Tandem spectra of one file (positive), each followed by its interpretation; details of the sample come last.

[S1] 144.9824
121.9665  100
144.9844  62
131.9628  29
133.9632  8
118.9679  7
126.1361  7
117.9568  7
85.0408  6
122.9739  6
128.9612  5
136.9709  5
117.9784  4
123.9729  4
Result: Likely inorganic or metal-containing ion. (p = 0.80). Retention time: 692 s.

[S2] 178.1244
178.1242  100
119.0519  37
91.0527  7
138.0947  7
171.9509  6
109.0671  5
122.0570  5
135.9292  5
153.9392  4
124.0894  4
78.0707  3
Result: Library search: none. Formula candidates: C8H20NOS+ 0.14. Losses from the precursor: C3H9N to 119.0519. Retention time: 694 s.

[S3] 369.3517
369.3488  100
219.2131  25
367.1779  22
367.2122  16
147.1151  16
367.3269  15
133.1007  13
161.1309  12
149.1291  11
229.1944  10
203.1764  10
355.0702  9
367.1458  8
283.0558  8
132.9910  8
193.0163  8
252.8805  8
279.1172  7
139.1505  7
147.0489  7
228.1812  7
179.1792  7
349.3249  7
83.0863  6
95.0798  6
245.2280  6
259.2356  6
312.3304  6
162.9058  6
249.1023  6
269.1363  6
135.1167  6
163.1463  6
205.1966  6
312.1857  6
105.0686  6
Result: Ion formula C27H45+; adduct and structure open. This scan alone may not settle the call. Retention time: 698 s.

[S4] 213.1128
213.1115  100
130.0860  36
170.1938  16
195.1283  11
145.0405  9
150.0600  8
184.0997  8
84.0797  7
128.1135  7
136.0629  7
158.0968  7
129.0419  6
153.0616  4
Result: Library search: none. No confident formula. Low-mass fragments fit 158.0968 C11H12N+, 84.0797 C5H10N+. Commonly read as 84.0797 (lysine or pipecolate immonium), though other structures fit. Retention time: 698 s.

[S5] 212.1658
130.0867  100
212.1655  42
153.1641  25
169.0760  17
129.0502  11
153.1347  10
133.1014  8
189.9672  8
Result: Tentative composition C12H22NO2+. This scan alone may not settle the call. (p = 0.66). Retention time: 699 s.
Assigned peaks: 130.0867 C6H12NO2+ (loss of C6H10) | 133.1014 C10H13+ (loss of C2H9NO2) | 153.1641 C11H21+ (loss of CHNO2) | 212.1655 precursor
Ranked candidates for C12H21NO2 [M+H]+: 1-cyclohexylpiperidine-2-carboxylic acid, O=C(O)C1CCCCN1C1CCCCC1 0.15 | 1-(cyclohexylamino)cyclopentane-1-carboxylic acid, O=C(O)C1(NC2CCCCC2)CCCC1 0.12 | cyclohexyl piperidine-2-carboxylate, O=C(OC1CCCCC1)C1CCCCN1 0.03 | something else 0.70

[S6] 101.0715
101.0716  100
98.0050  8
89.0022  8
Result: Tentative composition C4H9N2O+. This scan alone may not settle the call. Retention time: 700 s.

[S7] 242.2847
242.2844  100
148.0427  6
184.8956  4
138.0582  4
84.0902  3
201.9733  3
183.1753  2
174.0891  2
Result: Tentative composition C16H36N+. Retention time: 704 s.

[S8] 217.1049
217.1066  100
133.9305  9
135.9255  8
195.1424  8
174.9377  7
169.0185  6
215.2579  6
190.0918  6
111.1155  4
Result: Likely inorganic or metal-containing ion. This scan alone may not settle the call. (p = 0.70). Retention time: 717 s.

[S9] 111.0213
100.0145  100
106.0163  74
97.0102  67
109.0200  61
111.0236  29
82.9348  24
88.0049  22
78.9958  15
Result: Tentative composition C2H8O3P+. This scan alone may not settle the call. Much of the strong signal is not assigned to this ion. Retention time: 721 s.

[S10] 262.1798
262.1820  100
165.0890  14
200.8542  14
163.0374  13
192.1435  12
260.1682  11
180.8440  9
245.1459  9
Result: Tentative composition C16H24NO2+. Retention time: 722 s.

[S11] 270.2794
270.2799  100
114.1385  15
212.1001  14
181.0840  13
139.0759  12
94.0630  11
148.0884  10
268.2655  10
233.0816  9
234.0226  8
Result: Ion formula C17H36NO+; adduct and structure open. This scan alone may not settle the call. Retention time: 726 s.

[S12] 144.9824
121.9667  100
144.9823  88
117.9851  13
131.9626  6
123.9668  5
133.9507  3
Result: Likely inorganic or metal-containing ion. (p = 0.80). Retention time: 729 s.

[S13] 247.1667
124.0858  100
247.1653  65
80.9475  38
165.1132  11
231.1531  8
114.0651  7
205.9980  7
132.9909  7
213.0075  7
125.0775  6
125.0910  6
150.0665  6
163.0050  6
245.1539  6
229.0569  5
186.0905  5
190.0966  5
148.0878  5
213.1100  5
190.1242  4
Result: Tentative composition C12H19N6+. This scan alone may not settle the call. (p = 0.75). Retention time: 741 s.
Assigned peaks: 124.0858 C6H10N3+ (loss of C6H9N3) | 165.1132 C8H13N4+ (loss of C4H6N2) | 247.1653 precursor

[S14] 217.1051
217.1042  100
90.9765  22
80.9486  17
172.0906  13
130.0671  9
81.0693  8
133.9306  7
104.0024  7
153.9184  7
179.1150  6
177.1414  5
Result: Likely inorganic or metal-containing ion. This scan alone may not settle the call. (p = 0.78). Retention time: 748 s.

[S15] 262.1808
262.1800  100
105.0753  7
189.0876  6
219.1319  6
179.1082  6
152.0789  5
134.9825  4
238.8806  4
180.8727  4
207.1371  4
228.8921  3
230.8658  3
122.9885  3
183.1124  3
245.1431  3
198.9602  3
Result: Tentative composition C16H24NO2+. This scan alone may not settle the call. Retention time: 757 s.

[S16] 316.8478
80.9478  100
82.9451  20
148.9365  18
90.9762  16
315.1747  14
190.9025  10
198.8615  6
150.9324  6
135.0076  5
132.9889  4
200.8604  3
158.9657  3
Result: Likely inorganic or metal-containing ion. (p = 0.80). Retention time: 759 s.

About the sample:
Organism: Mus musculus
MS platform: maXis
Health: autism spectrum disorder model
Dataset: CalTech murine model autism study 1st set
